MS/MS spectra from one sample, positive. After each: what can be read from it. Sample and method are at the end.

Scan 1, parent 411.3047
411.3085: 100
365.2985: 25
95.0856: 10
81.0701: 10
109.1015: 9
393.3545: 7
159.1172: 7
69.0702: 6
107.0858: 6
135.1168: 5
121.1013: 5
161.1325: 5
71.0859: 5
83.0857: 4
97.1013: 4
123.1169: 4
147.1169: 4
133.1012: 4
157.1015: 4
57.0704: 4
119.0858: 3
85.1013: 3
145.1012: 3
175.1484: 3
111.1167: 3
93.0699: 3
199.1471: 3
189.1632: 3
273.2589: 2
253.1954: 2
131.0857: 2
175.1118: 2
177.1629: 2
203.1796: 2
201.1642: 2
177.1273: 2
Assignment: Candidate ion formulas, none certain: C23H43N2O2S+ 0.11. Losses from the precursor: CH2O2 to 365.2985. Fragments with one fitting formula: 161.1325 C12H17+, 159.1172 C12H15+, 157.1015 C12H13+, 147.1169 C11H15+, 145.1012 C11H13+, 135.1168 C10H15+, 133.1012 C10H13+, 131.0857 C10H11+, 123.1169 C9H15+, 121.1013 C9H13+, 119.0858 C9H11+, 111.1167 C8H15+, 109.1015 C8H13+, 107.0858 C8H11+, 97.1013 C7H13+, 95.0856 C7H11+, 93.0699 C7H9+, 85.1013 C6H13+, 83.0857 C6H11+, 81.0701 C6H9+, 71.0859 C5H11+, 69.0702 C5H9+, 57.0704 C4H9+. Eluted at 6.7 min.

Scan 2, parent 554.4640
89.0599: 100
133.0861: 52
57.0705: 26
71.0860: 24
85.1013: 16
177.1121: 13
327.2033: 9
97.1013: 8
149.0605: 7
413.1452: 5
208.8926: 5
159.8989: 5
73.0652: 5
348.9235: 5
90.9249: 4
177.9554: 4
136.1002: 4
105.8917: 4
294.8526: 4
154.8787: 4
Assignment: [M+NH4]+ of C29H60O8; a weak lead is CCCCCCCCCCCCCCCOCCOCCOCCOCCOCCOCCOCCO or something close to it. Eluted at 6.7 min.
Candidates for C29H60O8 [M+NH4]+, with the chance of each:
- CCCCCCCCCCCCCCCOCCOCCOCCOCCOCCOCCOCCO 0.62
- something else 0.38
Assigned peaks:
- 57.0705 C4H9+
- 71.0860 C5H11+
- 73.0652 C4H9O+
- 85.1013 C6H13+
- 97.1013 C7H13+
- 149.0605 C9H9O2+

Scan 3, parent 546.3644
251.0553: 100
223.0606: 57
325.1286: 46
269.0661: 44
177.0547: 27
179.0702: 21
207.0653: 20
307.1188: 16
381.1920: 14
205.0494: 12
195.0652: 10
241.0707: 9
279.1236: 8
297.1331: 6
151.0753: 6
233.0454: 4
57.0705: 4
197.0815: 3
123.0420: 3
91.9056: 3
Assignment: Likely formula C28H48O9 ([M+NH4]+, ion C28H52NO9+). Eluted at 6.6 min.
Assigned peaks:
- 151.0753 C9H11O2+
- 177.0547 C10H9O3+
- 179.0702 C10H11O3+
- 195.0652 C10H11O4+
- 205.0494 C11H9O4+
- 207.0653 C11H11O4+
- 223.0606 C11H11O5+
- 233.0454 C12H9O5+
- 241.0707 C11H13O6+
- 251.0553 C12H11O6+
- 269.0661 C12H13O7+
- 279.1236 C15H19O5+
- 297.1331 C15H21O6+

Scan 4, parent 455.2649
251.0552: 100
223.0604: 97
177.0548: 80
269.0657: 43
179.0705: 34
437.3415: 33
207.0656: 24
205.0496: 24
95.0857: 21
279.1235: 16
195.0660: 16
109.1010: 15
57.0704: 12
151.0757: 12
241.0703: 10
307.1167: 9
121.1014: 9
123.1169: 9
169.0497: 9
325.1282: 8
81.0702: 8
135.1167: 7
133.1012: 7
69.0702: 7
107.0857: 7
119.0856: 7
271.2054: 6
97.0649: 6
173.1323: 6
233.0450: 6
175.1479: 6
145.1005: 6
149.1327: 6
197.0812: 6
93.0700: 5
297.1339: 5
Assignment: Ion formula probably C24H39O8+. Eluted at 6.6 min.
Assigned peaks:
- 57.0704 C4H9+
- 69.0702 C5H9+
- 81.0702 C6H9+
- 93.0700 C7H9+
- 95.0857 C7H11+
- 97.0649 C6H9O+
- 107.0857 C8H11+
- 109.1010 C8H13+
- 119.0856 C9H11+
- 121.1014 C9H13+
- 123.1169 C9H15+
- 133.1012 C10H13+
- 135.1167 C10H15+
- 145.1005 C11H13+
- 149.1327 C11H17+
- 151.0757 C9H11O2+
- 169.0497 C8H9O4+
- 173.1323 C13H17+
- 175.1479 C13H19+
- 177.0548 C10H9O3+
- 179.0705 C10H11O3+
- 195.0660 C10H11O4+
- 197.0812 C10H13O4+
- 205.0496 C11H9O4+
- 207.0656 C11H11O4+
- 223.0604 C11H11O5+
- 233.0450 C12H9O5+
- 241.0703 C11H13O6+
- 269.0657 C12H13O7+
- 271.2054 C19H27O+
- 279.1235 C15H19O5+
- 297.1339 C15H21O6+
- 325.1282 C16H21O7+

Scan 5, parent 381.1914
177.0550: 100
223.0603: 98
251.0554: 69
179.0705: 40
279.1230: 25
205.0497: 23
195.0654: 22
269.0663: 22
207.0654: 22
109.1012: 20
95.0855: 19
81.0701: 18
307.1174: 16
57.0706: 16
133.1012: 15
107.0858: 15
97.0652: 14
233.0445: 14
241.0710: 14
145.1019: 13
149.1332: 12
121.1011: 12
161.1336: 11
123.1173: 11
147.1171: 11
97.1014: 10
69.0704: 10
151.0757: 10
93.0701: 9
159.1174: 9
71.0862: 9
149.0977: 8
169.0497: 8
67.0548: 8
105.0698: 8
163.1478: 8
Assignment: Ion formula probably C20H29O7+. Eluted at 6.6 min.
Assigned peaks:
- 57.0706 C4H9+
- 67.0548 C5H7+
- 69.0704 C5H9+
- 71.0862 C5H11+
- 81.0701 C6H9+
- 93.0701 C7H9+
- 95.0855 C7H11+
- 97.0652 C6H9O+
- 97.1014 C7H13+
- 105.0698 C8H9+
- 107.0858 C8H11+
- 109.1012 C8H13+
- 121.1011 C9H13+
- 123.1173 C9H15+
- 133.1012 C10H13+
- 145.1019 C11H13+
- 147.1171 C11H15+
- 149.1332 C11H17+
- 151.0757 C9H11O2+
- 159.1174 C12H15+
- 161.1336 C12H17+
- 163.1478 C12H19+
- 169.0497 C8H9O4+
- 177.0550 C10H9O3+
- 179.0705 C10H11O3+
- 195.0654 C10H11O4+
- 205.0497 C11H9O4+
- 207.0654 C11H11O4+
- 223.0603 C11H11O5+
- 241.0710 C11H13O6+
- 251.0554 C12H11O6+
- 269.0663 C12H13O7+
- 279.1230 C15H19O5+
- 307.1174 C16H19O6+ loss of C4H10O

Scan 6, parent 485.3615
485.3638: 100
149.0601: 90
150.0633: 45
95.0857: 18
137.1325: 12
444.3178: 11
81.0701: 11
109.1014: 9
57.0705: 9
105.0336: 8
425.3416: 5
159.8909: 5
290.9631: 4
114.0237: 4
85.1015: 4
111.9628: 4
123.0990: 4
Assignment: Ion formula probably C31H49O4+. A better scan would help confirm this. Eluted at 6.7 min.
Assigned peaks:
- 57.0705 C4H9+
- 81.0701 C6H9+
- 85.1015 C6H13+
- 95.0857 C7H11+
- 105.0336 C7H5O+
- 109.1014 C8H13+
- 137.1325 C10H17+
- 149.0601 C9H9O2+
- 425.3416 C29H45O2+ loss of C2H4O2
- 485.3638 precursor

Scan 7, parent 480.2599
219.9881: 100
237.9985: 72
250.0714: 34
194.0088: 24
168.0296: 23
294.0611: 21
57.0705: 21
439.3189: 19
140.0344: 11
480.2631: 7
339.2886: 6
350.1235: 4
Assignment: Candidate ion formulas, none certain: C25H38NO8+ 0.80. Under C25H38NO8+: peaks explained: 350.1235 C17H20NO7+, 294.0611 C13H12NO7+, 250.0714 C12H12NO5+, 168.0296 C7H6NO4+, 57.0705 C4H9+. Eluted at 6.7 min.

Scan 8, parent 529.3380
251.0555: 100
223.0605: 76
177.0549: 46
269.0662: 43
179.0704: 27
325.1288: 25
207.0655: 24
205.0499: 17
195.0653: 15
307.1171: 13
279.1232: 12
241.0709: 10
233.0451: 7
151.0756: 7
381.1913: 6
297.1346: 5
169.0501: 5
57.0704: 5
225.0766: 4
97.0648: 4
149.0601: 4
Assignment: Ion formula probably C28H49O9+. Another ion of the same compound would help confirm this. Eluted at 6.6 min.
Assigned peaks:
- 57.0704 C4H9+
- 151.0756 C9H11O2+
- 169.0501 C8H9O4+
- 177.0549 C10H9O3+
- 179.0704 C10H11O3+
- 195.0653 C10H11O4+
- 205.0499 C11H9O4+
- 207.0655 C11H11O4+
- 223.0605 C11H11O5+
- 225.0766 C11H13O5+
- 233.0451 C12H9O5+
- 241.0709 C11H13O6+
- 251.0555 C12H11O6+
- 269.0662 C12H13O7+
- 279.1232 C15H19O5+
- 297.1346 C15H21O6+

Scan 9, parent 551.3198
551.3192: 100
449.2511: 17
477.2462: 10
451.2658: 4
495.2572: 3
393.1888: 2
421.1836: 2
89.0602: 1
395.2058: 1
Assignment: Likely formula C28H48O9 ([M+Na]+, ion C28H48NaO9+). Another ion of the same compound would help confirm this. Eluted at 6.6 min.
Assigned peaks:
- 89.0602 C4H9O2+
- 393.1888 C19H30NaO7+
- 421.1836 C20H30NaO8+
- 449.2511 C23H38NaO7+
- 451.2658 C23H40NaO7+
- 477.2462 C24H38NaO8+ loss of C4H10O
- 495.2572 C24H40NaO9+ loss of C4H8
- 551.3192 precursor

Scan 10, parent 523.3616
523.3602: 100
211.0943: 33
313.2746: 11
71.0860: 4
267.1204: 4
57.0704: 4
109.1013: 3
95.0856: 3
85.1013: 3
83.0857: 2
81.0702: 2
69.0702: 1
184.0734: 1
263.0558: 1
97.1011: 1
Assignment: Ion formula probably C28H52NaO7+. Eluted at 6.8 min.
Assigned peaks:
- 57.0704 C4H9+
- 69.0702 C5H9+
- 71.0860 C5H11+
- 81.0702 C6H9+
- 83.0857 C6H11+
- 85.1013 C6H13+
- 95.0856 C7H11+
- 109.1013 C8H13+
- 211.0943 C9H16NaO4+
- 267.1204 C12H20NaO5+
- 313.2746 C19H37O3+
- 523.3602 precursor

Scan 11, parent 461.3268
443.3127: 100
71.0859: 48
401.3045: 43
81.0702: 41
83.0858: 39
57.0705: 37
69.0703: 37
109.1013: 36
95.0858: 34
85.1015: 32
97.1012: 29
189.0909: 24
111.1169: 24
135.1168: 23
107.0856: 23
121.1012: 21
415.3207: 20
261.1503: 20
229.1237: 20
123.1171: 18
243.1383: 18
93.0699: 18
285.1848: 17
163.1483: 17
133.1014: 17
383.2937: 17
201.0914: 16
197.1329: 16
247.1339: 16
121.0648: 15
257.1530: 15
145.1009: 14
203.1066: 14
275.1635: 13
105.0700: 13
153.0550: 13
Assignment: Ion formula C28H45O5+; adduct and structure open. Eluted at 6.7 min.
Assigned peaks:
- 57.0705 C4H9+
- 69.0703 C5H9+
- 71.0859 C5H11+
- 81.0702 C6H9+
- 83.0858 C6H11+
- 85.1015 C6H13+
- 93.0699 C7H9+
- 95.0858 C7H11+
- 97.1012 C7H13+
- 105.0700 C8H9+
- 107.0856 C8H11+
- 109.1013 C8H13+
- 111.1169 C8H15+
- 121.0648 C8H9O+
- 121.1012 C9H13+
- 123.1171 C9H15+
- 133.1014 C10H13+
- 135.1168 C10H15+
- 145.1009 C11H13+
- 153.0550 C8H9O3+
- 163.1483 C12H19+
- 189.0909 C12H13O2+
- 197.1329 C15H17+
- 201.0914 C13H13O2+
- 203.1066 C13H15O2+
- 243.1383 C16H19O2+
- 247.1339 C15H19O3+
- 257.1530 C17H21O2+
- 285.1848 C19H25O2+
- 383.2937 C26H39O2+ loss of C2H6O3
- 401.3045 C26H41O3+ loss of C2H4O2
- 415.3207 C27H43O3+ loss of CH2O2

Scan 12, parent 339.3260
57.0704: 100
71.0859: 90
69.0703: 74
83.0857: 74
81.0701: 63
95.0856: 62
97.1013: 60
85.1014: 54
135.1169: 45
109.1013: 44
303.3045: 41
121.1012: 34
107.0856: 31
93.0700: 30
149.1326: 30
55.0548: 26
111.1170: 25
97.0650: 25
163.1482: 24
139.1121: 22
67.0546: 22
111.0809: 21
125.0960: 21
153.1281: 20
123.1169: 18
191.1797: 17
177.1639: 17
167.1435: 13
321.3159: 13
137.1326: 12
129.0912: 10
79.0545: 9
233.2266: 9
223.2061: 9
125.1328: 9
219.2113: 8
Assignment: [M+H-H2O]+ of C22H44O3; a weak lead is 8-hydroxydocosanoic acid, CCCCCCCCCCCCCCC(O)CCCCCCC(=O)O or something close to it. Eluted at 6.7 min.
Assigned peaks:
- 55.0548 C4H7+
- 57.0704 C4H9+
- 67.0546 C5H7+
- 69.0703 C5H9+
- 71.0859 C5H11+
- 79.0545 C6H7+
- 81.0701 C6H9+
- 83.0857 C6H11+
- 85.1014 C6H13+
- 93.0700 C7H9+
- 95.0856 C7H11+
- 97.0650 C6H9O+
- 97.1013 C7H13+
- 107.0856 C8H11+
- 109.1013 C8H13+
- 111.0809 C7H11O+
- 111.1170 C8H15+
- 121.1012 C9H13+
- 123.1169 C9H15+
- 125.0960 C8H13O+
- 125.1328 C9H17+
- 129.0912 C7H13O2+
- 135.1169 C10H15+
- 137.1326 C10H17+
- 139.1121 C9H15O+
- 149.1326 C11H17+
- 153.1281 C10H17O+
- 163.1482 C12H19+
- 167.1435 C11H19O+
- 177.1639 C13H21+
- 223.2061 C15H27O+
- 303.3045 C22H39+ loss of 2 H2O
- 321.3159 C22H41O+ loss of H2O

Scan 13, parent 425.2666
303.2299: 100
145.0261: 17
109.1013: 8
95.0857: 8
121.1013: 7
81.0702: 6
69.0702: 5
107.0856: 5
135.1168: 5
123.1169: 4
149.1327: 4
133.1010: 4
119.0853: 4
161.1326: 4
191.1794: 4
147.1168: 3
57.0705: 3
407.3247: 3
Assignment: Likely formula C25H38O4 ([M+Na]+, ion C25H38NaO4+). Eluted at 6.8 min.
Assigned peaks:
- 69.0702 C5H9+
- 81.0702 C6H9+
- 95.0857 C7H11+
- 107.0856 C8H11+
- 109.1013 C8H13+
- 121.1013 C9H13+
- 123.1169 C9H15+
- 133.1010 C10H13+
- 135.1168 C10H15+
- 145.0261 C7H6NaO2+
- 149.1327 C11H17+
- 303.2299 C18H32NaO2+

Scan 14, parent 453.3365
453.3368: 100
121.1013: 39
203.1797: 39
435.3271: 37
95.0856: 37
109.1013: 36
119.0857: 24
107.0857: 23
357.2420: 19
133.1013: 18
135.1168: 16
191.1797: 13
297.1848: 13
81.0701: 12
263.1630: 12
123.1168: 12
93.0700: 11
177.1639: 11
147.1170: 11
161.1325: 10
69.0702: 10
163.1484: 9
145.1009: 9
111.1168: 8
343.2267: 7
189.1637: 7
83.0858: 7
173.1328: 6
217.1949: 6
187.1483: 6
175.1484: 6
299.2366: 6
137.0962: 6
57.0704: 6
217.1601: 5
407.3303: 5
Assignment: Ion formula C30H45O3+; adduct and structure open. A better scan would help confirm this. Eluted at 6.7 min.
Assigned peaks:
- 57.0704 C4H9+
- 69.0702 C5H9+
- 81.0701 C6H9+
- 83.0858 C6H11+
- 93.0700 C7H9+
- 95.0856 C7H11+
- 107.0857 C8H11+
- 109.1013 C8H13+
- 111.1168 C8H15+
- 119.0857 C9H11+
- 121.1013 C9H13+
- 123.1168 C9H15+
- 133.1013 C10H13+
- 135.1168 C10H15+
- 137.0962 C9H13O+
- 145.1009 C11H13+
- 147.1170 C11H15+
- 161.1325 C12H17+
- 163.1484 C12H19+
- 173.1328 C13H17+
- 175.1484 C13H19+
- 177.1639 C13H21+
- 187.1483 C14H19+
- 189.1637 C14H21+
- 191.1797 C14H23+
- 203.1797 C15H23+
- 217.1949 C16H25+
- 297.1848 C20H25O2+
- 299.2366 C21H31O+
- 343.2267 C22H31O3+
- 357.2420 C23H33O3+ loss of C7H12
- 407.3303 C29H43O+ loss of CH2O2
- 435.3271 C30H43O2+ loss of H2O
- 453.3368 precursor

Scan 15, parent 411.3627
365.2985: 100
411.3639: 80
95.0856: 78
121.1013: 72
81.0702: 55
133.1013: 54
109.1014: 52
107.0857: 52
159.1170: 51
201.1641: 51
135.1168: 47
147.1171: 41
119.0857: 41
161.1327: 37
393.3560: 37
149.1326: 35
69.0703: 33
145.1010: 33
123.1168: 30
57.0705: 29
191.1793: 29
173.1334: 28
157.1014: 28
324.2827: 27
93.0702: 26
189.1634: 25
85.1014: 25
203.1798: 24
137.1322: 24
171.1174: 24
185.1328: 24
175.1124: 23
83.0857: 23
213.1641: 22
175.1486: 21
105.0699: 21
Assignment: Ion formula C29H47O+; adduct and structure open. Likely class: Steroids and steroid derivatives. Eluted at 6.6 min.
Assigned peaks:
- 57.0705 C4H9+
- 69.0703 C5H9+
- 81.0702 C6H9+
- 83.0857 C6H11+
- 85.1014 C6H13+
- 93.0702 C7H9+
- 95.0856 C7H11+
- 105.0699 C8H9+
- 107.0857 C8H11+
- 109.1014 C8H13+
- 119.0857 C9H11+
- 121.1013 C9H13+
- 123.1168 C9H15+
- 133.1013 C10H13+
- 135.1168 C10H15+
- 137.1322 C10H17+
- 145.1010 C11H13+
- 147.1171 C11H15+
- 149.1326 C11H17+
- 157.1014 C12H13+
- 159.1170 C12H15+
- 161.1327 C12H17+
- 171.1174 C13H15+
- 173.1334 C13H17+
- 175.1124 C12H15O+
- 175.1486 C13H19+
- 185.1328 C14H17+
- 189.1634 C14H21+
- 191.1793 C14H23+
- 201.1641 C15H21+
- 203.1798 C15H23+
- 213.1641 C16H21+
- 324.2827 C24H36+•
- 411.3639 precursor

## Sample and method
Source: Homo sapiens
Acquired on: Q Exactive
Sample: time: day 9; extract: methanol-water (4:1); clinical group: Staphylococcus aureus device infection; method: C18 reverse phase, positive ESI, Q Exactive; material: saliva swab; treatment: bacteriophage therapy with antibiotics
Project: Bacteriophage
Tags: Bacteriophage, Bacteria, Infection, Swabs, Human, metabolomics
